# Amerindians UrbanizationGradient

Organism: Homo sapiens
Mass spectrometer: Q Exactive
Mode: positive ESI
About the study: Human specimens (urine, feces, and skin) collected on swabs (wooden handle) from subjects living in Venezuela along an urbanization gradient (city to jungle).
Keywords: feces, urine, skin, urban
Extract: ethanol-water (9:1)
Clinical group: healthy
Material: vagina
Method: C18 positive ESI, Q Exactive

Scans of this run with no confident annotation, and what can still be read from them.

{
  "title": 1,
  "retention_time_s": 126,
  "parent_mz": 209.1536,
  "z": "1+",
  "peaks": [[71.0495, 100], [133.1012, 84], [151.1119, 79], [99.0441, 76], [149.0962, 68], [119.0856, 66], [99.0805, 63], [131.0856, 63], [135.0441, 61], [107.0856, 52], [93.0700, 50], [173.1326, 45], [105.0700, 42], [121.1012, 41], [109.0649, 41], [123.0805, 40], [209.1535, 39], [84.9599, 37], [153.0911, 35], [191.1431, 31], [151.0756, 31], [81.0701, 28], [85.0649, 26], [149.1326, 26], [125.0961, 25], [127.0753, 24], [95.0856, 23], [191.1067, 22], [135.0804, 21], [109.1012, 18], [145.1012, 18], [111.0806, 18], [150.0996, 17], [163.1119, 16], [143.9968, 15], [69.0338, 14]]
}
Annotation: Likely formula C13H20O2 ([M+H]+, ion C13H21O2+).
Chance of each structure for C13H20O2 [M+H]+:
- CC(=O)C=CC12OC1(C)CCCC2(C)C 0.09
- 3,5,5-trimethyl-4-(3-oxobutyl)cyclohex-2-en-1-one, CC(=O)CCC1C(C)=CC(=O)CC1(C)C 0.09
- something else 0.82
Peak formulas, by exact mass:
- 69.0338: C4H5O+ (C9H16O lost)
- 71.0495: C4H7O+ (C9H14O lost)
- 81.0701: C6H9+ (C7H12O2 lost)
- 85.0649: C5H9O+ (C8H12O lost)
- 93.0700: C7H9+ (C6H12O2 lost)
- 95.0856: C7H11+ (C6H10O2 lost)
- 99.0441: C5H7O2+ (C8H14 lost)
- 99.0805: C6H11O+ (C7H10O lost)
- 105.0700: C8H9+ (C5H12O2 lost)
- 107.0856: C8H11+ (C5H10O2 lost)
- 109.0649: C7H9O+ (C6H12O lost)
- 109.1012: C8H13+ (C5H8O2 lost)
- 111.0806: C7H11O+ (C6H10O lost)
- 119.0856: C9H11+ (C4H10O2 lost)
- 127.0753: C7H11O2+ (C6H10 lost)
- 131.0856: C10H11+ (C3H10O2 lost)
- 135.0804: C9H11O+ (C4H10O lost)
- 145.1012: C11H13+ (C2H8O2 lost)
- 149.0962: C10H13O+ (C3H8O lost)
- 149.1326: C11H17+ (C2H4O2 lost)
- 151.0756: C9H11O2+ (C4H10 lost)
- 151.1119: C10H15O+ (C3H6O lost)
- 153.0911: C9H13O2+ (C4H8 lost)
- 163.1119: C11H15O+ (C2H6O lost)
- 173.1326: C13H17+ (2 H2O lost)
- 191.1431: C13H19O+ (H2O lost)
- 209.1535: C13H21O2+ (precursor)

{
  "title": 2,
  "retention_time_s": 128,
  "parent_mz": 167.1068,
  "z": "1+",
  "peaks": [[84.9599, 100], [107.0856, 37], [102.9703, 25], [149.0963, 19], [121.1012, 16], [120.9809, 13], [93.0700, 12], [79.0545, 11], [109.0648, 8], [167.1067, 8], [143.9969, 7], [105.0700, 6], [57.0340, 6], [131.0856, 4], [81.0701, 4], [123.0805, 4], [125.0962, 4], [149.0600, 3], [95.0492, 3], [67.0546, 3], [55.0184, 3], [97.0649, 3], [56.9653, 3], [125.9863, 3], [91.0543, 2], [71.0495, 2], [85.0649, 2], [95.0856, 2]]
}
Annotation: Likely formula C10H14O2 ([M+H]+, ion C10H15O2+). Some main peaks are unassigned, so the spectrum may be mixed.

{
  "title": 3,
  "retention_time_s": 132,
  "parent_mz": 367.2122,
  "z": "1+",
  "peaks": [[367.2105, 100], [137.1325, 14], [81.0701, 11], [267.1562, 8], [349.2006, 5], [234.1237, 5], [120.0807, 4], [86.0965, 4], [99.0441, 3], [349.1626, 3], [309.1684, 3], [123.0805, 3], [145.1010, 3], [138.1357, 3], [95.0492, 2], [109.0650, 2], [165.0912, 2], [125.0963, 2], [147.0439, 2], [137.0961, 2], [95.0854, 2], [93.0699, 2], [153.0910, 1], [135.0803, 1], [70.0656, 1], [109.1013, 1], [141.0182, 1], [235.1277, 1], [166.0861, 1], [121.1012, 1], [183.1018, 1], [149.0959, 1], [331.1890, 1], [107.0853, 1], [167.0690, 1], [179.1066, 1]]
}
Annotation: Neutral losses: H2O to 349.2006. By mass alone: 145.1010 C11H13+, 137.1325 C10H17+, 120.0807 C8H10N+, 109.1013 C8H13+, 107.0853 C8H11+, 95.0854 C7H11+, 93.0699 C7H9+, 86.0965 C5H12N+, 81.0701 C6H9+, 70.0656 C4H8N+. Formula: undetermined. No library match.

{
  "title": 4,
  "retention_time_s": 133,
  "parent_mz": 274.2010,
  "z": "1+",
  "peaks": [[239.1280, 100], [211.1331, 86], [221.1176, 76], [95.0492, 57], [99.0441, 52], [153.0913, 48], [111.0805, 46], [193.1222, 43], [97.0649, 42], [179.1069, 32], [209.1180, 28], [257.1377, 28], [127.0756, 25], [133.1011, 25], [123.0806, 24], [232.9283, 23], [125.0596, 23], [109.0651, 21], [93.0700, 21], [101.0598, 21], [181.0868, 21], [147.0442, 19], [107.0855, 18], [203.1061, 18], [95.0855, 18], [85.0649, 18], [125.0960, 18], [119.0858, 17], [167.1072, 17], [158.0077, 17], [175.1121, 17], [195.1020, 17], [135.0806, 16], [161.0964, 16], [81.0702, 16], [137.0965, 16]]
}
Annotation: Likely formula C14H27NO4 ([M+H]+, ion C14H28NO4+). A better scan would help confirm this.
Peak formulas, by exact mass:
- 81.0702: C6H9+ (C8H19NO4 lost)
- 85.0649: C5H9O+ (C9H19NO3 lost)
- 93.0700: C7H9+ (C7H19NO4 lost)
- 95.0492: C6H7O+ (C8H21NO3 lost)
- 95.0855: C7H11+ (C7H17NO4 lost)
- 97.0649: C6H9O+ (C8H19NO3 lost)
- 99.0441: C5H7O2+ (C9H21NO2 lost)
- 101.0598: C5H9O2+ (C9H19NO2 lost)
- 107.0855: C8H11+ (C6H17NO4 lost)
- 109.0651: C7H9O+ (C7H19NO3 lost)
- 111.0805: C7H11O+ (C7H17NO3 lost)
- 119.0858: C9H11+ (C5H17NO4 lost)
- 125.0596: C7H9O2+ (C7H19NO2 lost)
- 127.0756: C7H11O2+ (C7H17NO2 lost)
- 135.0806: C9H11O+ (C5H17NO3 lost)
- 137.0965: C9H13O+ (C5H15NO3 lost)
- 161.0964: C11H13O+ (C3H15NO3 lost)
- 175.1121: C12H15O+ (C2H13NO3 lost)
- 179.1069: C11H15O2+ (C3H13NO2 lost)
- 193.1222: C12H17O2+ (C2H11NO2 lost)
- 211.1331: C12H19O3+ (C2H9NO lost)

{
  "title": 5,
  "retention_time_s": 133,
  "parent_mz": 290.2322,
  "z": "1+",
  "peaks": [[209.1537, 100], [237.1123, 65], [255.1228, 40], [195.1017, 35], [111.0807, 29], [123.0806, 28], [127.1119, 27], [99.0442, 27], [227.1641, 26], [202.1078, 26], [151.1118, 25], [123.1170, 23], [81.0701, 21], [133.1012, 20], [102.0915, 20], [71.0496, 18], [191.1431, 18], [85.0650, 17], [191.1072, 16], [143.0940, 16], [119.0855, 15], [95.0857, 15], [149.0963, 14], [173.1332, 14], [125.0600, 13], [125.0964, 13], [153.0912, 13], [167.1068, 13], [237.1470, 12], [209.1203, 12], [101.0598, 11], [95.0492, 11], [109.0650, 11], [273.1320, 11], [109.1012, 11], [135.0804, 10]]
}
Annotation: Ion formula probably C15H32NO4+.
Peak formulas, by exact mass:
- 71.0496: C4H7O+
- 81.0701: C6H9+
- 85.0650: C5H9O+
- 95.0492: C6H7O+ (C9H25NO3 lost)
- 95.0857: C7H11+ (C8H21NO4 lost)
- 99.0442: C5H7O2+ (C10H25NO2 lost)
- 101.0598: C5H9O2+ (C10H23NO2 lost)
- 109.0650: C7H9O+ (C8H23NO3 lost)
- 109.1012: C8H13+ (C7H19NO4 lost)
- 111.0807: C7H11O+ (C8H21NO3 lost)
- 119.0855: C9H11+ (C6H21NO4 lost)
- 123.1170: C9H15+ (C6H17NO4 lost)
- 125.0600: C7H9O2+ (C8H23NO2 lost)
- 127.1119: C8H15O+ (C7H17NO3 lost)
- 135.0804: C9H11O+ (C6H21NO3 lost)
- 149.0963: C10H13O+ (C5H19NO3 lost)
- 151.1118: C10H15O+ (C5H17NO3 lost)
- 153.0912: C9H13O2+ (C6H19NO2 lost)
- 173.1332: C13H17+ (C2H15NO4 lost)
- 191.1431: C13H19O+ (C2H13NO3 lost)
- 209.1537: C13H21O2+ (C2H11NO2 lost)
- 227.1641: C13H23O3+ (C2H9NO lost)

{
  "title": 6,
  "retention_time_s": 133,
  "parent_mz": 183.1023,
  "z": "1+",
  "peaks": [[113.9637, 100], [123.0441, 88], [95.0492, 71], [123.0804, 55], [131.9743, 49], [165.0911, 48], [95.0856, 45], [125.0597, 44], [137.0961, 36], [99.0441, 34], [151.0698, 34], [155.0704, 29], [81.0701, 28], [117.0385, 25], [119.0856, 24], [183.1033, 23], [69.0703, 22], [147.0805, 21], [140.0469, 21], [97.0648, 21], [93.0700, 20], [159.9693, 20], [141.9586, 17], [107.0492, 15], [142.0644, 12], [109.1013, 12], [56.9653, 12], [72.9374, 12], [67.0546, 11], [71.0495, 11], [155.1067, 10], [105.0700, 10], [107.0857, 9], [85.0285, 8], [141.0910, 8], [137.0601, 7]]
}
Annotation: Likely formula C10H14O3 ([M+H]+, ion C10H15O3+).
Peak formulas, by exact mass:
- 67.0546: C5H7+ (C5H8O3 lost)
- 69.0703: C5H9+ (C5H6O3 lost)
- 71.0495: C4H7O+ (C6H8O2 lost)
- 81.0701: C6H9+ (C4H6O3 lost)
- 85.0285: C4H5O2+ (C6H10O lost)
- 93.0700: C7H9+ (C3H6O3 lost)
- 95.0492: C6H7O+ (C4H8O2 lost)
- 95.0856: C7H11+ (C3H4O3 lost)
- 97.0648: C6H9O+ (C4H6O2 lost)
- 99.0441: C5H7O2+ (C5H8O lost)
- 105.0700: C8H9+ (C2H6O3 lost)
- 107.0492: C7H7O+ (C3H8O2 lost)
- 107.0857: C8H11+ (C2H4O3 lost)
- 109.1013: C8H13+ (C2H2O3 lost)
- 119.0856: C9H11+ (CH2O2 + H2O lost)
- 123.0441: C7H7O2+ (C3H8O lost)
- 125.0597: C7H9O2+ (C3H6O lost)
- 137.0601: C8H9O2+ (C2H6O lost)
- 137.0961: C9H13O+ (CH2O2 lost)
- 140.0469: C7H8O3+•
- 141.0910: C8H13O2+ (C2H2O lost)
- 147.0805: C10H11O+ (2 H2O lost)
- 155.0704: C8H11O3+ (C2H4 lost)
- 155.1067: C9H15O2+ (CO lost)
- 165.0911: C10H13O2+ (H2O lost)
- 183.1033: C10H15O3+ (precursor)

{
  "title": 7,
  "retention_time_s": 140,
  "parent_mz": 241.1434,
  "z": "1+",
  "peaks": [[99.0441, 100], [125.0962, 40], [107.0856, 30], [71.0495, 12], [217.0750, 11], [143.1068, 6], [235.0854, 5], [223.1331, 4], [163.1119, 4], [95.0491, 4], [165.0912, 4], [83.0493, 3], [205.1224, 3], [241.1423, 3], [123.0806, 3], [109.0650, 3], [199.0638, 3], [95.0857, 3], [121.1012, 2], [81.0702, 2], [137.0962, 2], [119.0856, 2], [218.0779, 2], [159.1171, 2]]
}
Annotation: Likely formula C13H20O4 ([M+H]+, ion C13H21O4+).
Chance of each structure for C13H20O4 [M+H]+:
- 6,6-dimethylundecane-2,5,7,10-tetrone, CC(=O)CCC(=O)C(C)(C)C(=O)CCC(C)=O (in silico) 0.13
- tridecane-2,5,9,12-tetrone, CC(=O)CCC(=O)CCCC(=O)CCC(C)=O 0.08
- CC12CCC3(OO1)C(C)(C)CCC(=O)C3(C)O2 0.03
- something else 0.76
Peak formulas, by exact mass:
- 71.0495: C4H7O+ (C9H14O3 lost)
- 99.0441: C5H7O2+ (C8H14O2 lost)
- 107.0856: C8H11+ (C5H10O4 lost)
- 143.1068: C8H15O2+ (C5H6O2 lost)
- 163.1119: C11H15O+ (C2H6O3 lost)
- 223.1331: C13H19O3+ (H2O lost)
- 241.1423: C13H21O4+ (precursor)

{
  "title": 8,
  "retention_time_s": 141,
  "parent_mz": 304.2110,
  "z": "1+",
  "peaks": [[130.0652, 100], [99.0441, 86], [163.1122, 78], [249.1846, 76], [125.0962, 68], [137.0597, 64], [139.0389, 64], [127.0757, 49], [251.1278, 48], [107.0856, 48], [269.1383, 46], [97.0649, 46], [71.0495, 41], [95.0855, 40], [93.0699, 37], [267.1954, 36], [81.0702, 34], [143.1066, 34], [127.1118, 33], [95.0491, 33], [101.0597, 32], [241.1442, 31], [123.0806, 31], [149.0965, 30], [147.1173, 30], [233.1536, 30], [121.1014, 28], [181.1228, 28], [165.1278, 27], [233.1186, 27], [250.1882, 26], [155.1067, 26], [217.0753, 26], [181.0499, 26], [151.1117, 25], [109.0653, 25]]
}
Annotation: Tentatively the lipid CAR 8:0;O (C15H29NO5, [M+H]+). A better scan would help confirm this.
Peak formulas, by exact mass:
- 71.0495: C4H7O+
- 81.0702: C6H9+
- 93.0699: C7H9+
- 95.0491: C6H7O+
- 95.0855: C7H11+
- 97.0649: C6H9O+
- 99.0441: C5H7O2+
- 101.0597: C5H9O2+
- 107.0856: C8H11+ (C7H19NO5 lost)
- 109.0653: C7H9O+ (C8H21NO4 lost)
- 127.0757: C7H11O2+ (C8H19NO3 lost)
- 127.1118: C8H15O+ (C7H15NO4 lost)
- 130.0652: C9H8N+ (C6H22O5 lost)
- 137.0597: C8H9O2+ (C7H21NO3 lost)
- 139.0389: C7H7O3+ (C8H23NO2 lost)
- 143.1066: C8H15O2+ (C7H15NO3 lost)
- 147.1173: C11H15+ (C4H15NO5 lost)
- 149.0965: C10H13O+ (C5H17NO4 lost)
- 151.1117: C10H15O+ (C5H15NO4 lost)
- 155.1067: C9H15O2+ (C6H15NO3 lost)
- 163.1122: C11H15O+ (C4H15NO4 lost)
- 165.1278: C11H17O+ (C4H13NO4 lost)
- 233.1536: C15H21O2+ (H9NO3 lost)
- 241.1442: C13H21O4+ (C2H9NO lost)

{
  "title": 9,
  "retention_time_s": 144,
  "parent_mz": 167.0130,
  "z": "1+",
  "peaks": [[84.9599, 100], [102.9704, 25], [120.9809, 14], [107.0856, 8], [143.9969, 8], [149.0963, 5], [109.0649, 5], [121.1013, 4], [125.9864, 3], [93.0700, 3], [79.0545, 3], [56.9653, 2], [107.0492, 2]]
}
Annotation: Likely inorganic or metal-containing ion.

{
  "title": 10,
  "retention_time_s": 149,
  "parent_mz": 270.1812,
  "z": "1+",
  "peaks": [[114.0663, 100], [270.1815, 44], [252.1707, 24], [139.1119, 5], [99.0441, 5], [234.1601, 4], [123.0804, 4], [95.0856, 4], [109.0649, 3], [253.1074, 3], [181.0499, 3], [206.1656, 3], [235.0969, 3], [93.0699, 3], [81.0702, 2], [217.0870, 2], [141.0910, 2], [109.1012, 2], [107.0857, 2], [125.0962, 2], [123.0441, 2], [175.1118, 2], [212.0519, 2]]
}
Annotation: Likely formula C13H23N3O3 ([M+H]+, ion C13H24N3O3+).
Peak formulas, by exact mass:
- 99.0441: C5H7O2+ (C8H17N3O lost)
- 114.0663: C4H8N3O+ (C9H16O2 lost)
- 139.1119: C9H15O+ (C4H9N3O2 lost)
- 234.1601: C13H20N3O+ (2 H2O lost)
- 252.1707: C13H22N3O2+ (H2O lost)
- 270.1815: C13H24N3O3+ (precursor)

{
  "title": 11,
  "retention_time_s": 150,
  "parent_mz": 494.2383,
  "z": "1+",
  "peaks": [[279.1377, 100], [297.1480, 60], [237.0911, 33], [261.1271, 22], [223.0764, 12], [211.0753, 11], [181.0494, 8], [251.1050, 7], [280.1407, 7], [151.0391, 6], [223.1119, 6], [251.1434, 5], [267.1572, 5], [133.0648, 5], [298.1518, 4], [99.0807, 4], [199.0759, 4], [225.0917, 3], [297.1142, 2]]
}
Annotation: Composition C25H36NO9+; not identified further.
Peak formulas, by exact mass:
- 99.0807: C6H11O+
- 133.0648: C9H9O+
- 151.0391: C8H7O3+
- 181.0494: C9H9O4+
- 211.0753: C14H11O2+
- 223.0764: C15H11O2+
- 223.1119: C16H15O+
- 237.0911: C16H13O2+
- 251.1434: C18H19O+
- 261.1271: C19H17O+
- 297.1480: C19H21O3+ (C6H15NO6 lost)

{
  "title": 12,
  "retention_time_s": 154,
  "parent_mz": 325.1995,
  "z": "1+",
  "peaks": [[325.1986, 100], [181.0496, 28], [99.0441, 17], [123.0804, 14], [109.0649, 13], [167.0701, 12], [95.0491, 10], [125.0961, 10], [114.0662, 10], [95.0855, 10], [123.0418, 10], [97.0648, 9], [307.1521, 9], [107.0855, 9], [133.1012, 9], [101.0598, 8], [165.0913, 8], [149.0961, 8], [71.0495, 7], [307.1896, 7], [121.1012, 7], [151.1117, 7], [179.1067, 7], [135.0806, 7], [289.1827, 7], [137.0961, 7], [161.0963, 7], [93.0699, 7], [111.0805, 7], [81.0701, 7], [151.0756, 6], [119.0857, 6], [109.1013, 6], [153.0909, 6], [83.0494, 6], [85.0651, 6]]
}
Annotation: Neutral losses: H2O to 307.1896. Ranked ion formulas (unconfirmed): C18H29O5+ (score 0.73, explains 86%). If C18H29O5+: fragment formulas: 307.1896 C18H27O4+, 181.0496 C9H9O4+, 179.1067 C11H15O2+, 167.0701 C9H11O3+, 165.0913 C10H13O2+, 161.0963 C11H13O+, 153.0909 C9H13O2+, 151.1117 C10H15O+, 151.0756 C9H11O2+, 149.0961 C10H13O+, 137.0961 C9H13O+, 135.0806 C9H11O+, 119.0857 C9H11+, 111.0805 C7H11O+, 109.1013 C8H13+, 109.0649 C7H9O+, 107.0855 C8H11+, 101.0598 C5H9O2+, 99.0441 C5H7O2+, 97.0648 C6H9O+, 95.0855 C7H11+, 95.0491 C6H7O+, 93.0699 C7H9+, 85.0651 C5H9O+, 83.0494 C5H7O+, 81.0701 C6H9+, 71.0495 C4H7O+. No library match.

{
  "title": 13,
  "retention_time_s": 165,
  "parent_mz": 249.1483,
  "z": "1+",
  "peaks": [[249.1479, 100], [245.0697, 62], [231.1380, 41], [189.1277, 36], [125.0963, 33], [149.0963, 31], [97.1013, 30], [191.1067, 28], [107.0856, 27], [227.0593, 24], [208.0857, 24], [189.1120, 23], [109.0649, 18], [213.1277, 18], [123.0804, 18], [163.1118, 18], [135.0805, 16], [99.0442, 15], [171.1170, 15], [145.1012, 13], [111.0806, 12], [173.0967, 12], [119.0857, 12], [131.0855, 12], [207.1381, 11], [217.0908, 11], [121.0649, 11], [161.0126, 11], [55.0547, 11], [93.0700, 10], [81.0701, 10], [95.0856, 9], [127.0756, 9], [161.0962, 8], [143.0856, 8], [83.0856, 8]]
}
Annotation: Composition C15H21O3+; not identified further.
Peak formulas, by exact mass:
- 55.0547: C4H7+ (C11H14O3 lost)
- 81.0701: C6H9+ (C9H12O3 lost)
- 83.0856: C6H11+ (C9H10O3 lost)
- 93.0700: C7H9+ (C8H12O3 lost)
- 95.0856: C7H11+ (C8H10O3 lost)
- 97.1013: C7H13+ (C8H8O3 lost)
- 99.0442: C5H7O2+ (C10H14O lost)
- 107.0856: C8H11+ (C7H10O3 lost)
- 109.0649: C7H9O+ (C8H12O2 lost)
- 111.0806: C7H11O+ (C8H10O2 lost)
- 119.0857: C9H11+ (C6H10O3 lost)
- 121.0649: C8H9O+ (C7H12O2 lost)
- 127.0756: C7H11O2+ (C8H10O lost)
- 131.0855: C10H11+ (C5H10O3 lost)
- 135.0805: C9H11O+ (C6H10O2 lost)
- 143.0856: C11H11+ (C4H10O3 lost)
- 145.1012: C11H13+ (C4H8O3 lost)
- 149.0963: C10H13O+ (C5H8O2 lost)
- 161.0962: C11H13O+ (C4H8O2 lost)
- 163.1118: C11H15O+ (C4H6O2 lost)
- 171.1170: C13H15+ (C2H6O3 lost)
- 173.0967: C12H13O+ (C3H8O2 lost)
- 189.1277: C13H17O+ (C2H4O2 lost)
- 191.1067: C12H15O2+ (C3H6O lost)
- 207.1381: C13H19O2+ (C2H2O lost)
- 213.1277: C15H17O+ (2 H2O lost)
- 231.1380: C15H19O2+ (H2O lost)
- 249.1479: C15H21O3+ (precursor)

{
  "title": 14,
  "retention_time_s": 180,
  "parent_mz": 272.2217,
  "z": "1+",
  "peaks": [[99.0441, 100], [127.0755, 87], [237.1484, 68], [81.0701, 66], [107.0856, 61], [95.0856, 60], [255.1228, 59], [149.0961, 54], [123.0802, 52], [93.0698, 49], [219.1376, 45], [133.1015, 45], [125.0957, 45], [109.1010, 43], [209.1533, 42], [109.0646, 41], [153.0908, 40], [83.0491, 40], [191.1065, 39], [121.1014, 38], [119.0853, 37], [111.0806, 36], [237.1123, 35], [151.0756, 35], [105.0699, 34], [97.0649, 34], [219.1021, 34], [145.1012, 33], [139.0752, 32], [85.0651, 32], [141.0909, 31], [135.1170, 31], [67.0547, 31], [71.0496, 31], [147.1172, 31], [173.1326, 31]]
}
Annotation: Likely formula C15H26O3 ([M+NH4]+, ion C15H30NO3+).
Peak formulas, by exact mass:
- 67.0547: C5H7+
- 71.0496: C4H7O+
- 81.0701: C6H9+ (C9H21NO3 lost)
- 83.0491: C5H7O+ (C10H23NO2 lost)
- 85.0651: C5H9O+ (C10H21NO2 lost)
- 93.0698: C7H9+ (C8H21NO3 lost)
- 95.0856: C7H11+ (C8H19NO3 lost)
- 97.0649: C6H9O+ (C9H21NO2 lost)
- 99.0441: C5H7O2+ (C10H23NO lost)
- 105.0699: C8H9+ (C7H21NO3 lost)
- 107.0856: C8H11+ (C7H19NO3 lost)
- 109.0646: C7H9O+ (C8H21NO2 lost)
- 109.1010: C8H13+ (C7H17NO3 lost)
- 111.0806: C7H11O+ (C8H19NO2 lost)
- 119.0853: C9H11+ (C6H19NO3 lost)
- 127.0755: C7H11O2+ (C8H19NO lost)
- 135.1170: C10H15+ (C5H15NO3 lost)
- 139.0752: C8H11O2+ (C7H19NO lost)
- 141.0909: C8H13O2+ (C7H17NO lost)
- 145.1012: C11H13+ (C4H17NO3 lost)
- 147.1172: C11H15+ (C4H15NO3 lost)
- 149.0961: C10H13O+ (C5H17NO2 lost)
- 173.1326: C13H17+ (C2H13NO3 lost)
- 209.1533: C13H21O2+ (C2H9NO lost)

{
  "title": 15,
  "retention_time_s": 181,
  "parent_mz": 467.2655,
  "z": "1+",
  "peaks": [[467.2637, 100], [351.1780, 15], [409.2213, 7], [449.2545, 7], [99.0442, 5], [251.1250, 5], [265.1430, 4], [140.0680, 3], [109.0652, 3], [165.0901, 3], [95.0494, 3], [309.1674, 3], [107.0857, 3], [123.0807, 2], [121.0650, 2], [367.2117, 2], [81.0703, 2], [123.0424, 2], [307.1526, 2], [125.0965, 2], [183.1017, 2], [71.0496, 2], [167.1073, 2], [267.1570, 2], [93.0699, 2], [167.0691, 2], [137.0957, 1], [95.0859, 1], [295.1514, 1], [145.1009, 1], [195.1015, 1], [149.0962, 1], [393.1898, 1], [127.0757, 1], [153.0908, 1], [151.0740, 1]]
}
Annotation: Neutral losses: H2O to 449.2545. By mass alone: 145.1009 C11H13+, 107.0857 C8H11+, 95.0859 C7H11+, 93.0699 C7H9+, 81.0703 C6H9+, 71.0496 C4H7O+. Formula: undetermined. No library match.

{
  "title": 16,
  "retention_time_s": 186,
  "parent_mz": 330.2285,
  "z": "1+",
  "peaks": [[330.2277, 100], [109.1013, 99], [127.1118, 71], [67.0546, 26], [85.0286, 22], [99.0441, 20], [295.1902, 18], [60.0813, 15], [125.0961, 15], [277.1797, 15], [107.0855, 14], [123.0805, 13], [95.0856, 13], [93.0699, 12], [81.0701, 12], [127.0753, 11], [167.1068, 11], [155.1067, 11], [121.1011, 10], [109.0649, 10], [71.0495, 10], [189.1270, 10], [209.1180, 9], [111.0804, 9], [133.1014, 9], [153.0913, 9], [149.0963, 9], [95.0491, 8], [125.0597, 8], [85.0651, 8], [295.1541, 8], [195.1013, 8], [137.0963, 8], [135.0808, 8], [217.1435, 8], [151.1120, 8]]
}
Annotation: Ion formula probably C17H32NO5+.
Peak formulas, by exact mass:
- 60.0813: C3H10N+
- 67.0546: C5H7+
- 71.0495: C4H7O+
- 81.0701: C6H9+
- 85.0286: C4H5O2+
- 85.0651: C5H9O+
- 93.0699: C7H9+
- 95.0491: C6H7O+
- 95.0856: C7H11+
- 99.0441: C5H7O2+
- 107.0855: C8H11+
- 109.0649: C7H9O+
- 109.1013: C8H13+
- 111.0804: C7H11O+
- 125.0597: C7H9O2+
- 127.0753: C7H11O2+
- 127.1118: C8H15O+
- 135.0808: C9H11O+ (C8H21NO4 lost)
- 137.0963: C9H13O+ (C8H19NO4 lost)
- 149.0963: C10H13O+ (C7H19NO4 lost)
- 151.1120: C10H15O+ (C7H17NO4 lost)
- 153.0913: C9H13O2+ (C8H19NO3 lost)
- 155.1067: C9H15O2+ (C8H17NO3 lost)
- 167.1068: C10H15O2+ (C7H17NO3 lost)
- 217.1435: C11H21O4+ (C6H11NO lost)
- 277.1797: C17H25O3+ (2 H2O + NH3 lost)
- 295.1902: C17H27O4+ (H2O + NH3 lost)
- 330.2277: C17H32NO5+ (precursor)
